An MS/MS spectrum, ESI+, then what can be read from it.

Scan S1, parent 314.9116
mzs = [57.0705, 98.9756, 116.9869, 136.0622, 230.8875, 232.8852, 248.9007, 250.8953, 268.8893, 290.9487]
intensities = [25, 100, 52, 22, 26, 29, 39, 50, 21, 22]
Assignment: Likely inorganic or metal-containing ion.

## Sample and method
Species named by the depositors: Rattus norvegicus
Instrument: Thermo Q Exactive HF-X Orbitrap
Preparation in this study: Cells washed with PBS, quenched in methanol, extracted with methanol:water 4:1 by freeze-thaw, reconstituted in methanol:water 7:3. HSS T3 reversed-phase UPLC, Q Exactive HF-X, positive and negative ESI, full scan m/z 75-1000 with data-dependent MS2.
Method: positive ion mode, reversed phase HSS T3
This injection: chromatography: Reversed phase; ACQUITY UPLC HSS T3 (100 x 2.1mm,1.8um); material: Rat H9C2 cell line
Title: The metabolic effects of succinylation and desuccinylation of HADHB at lysine 292
Repository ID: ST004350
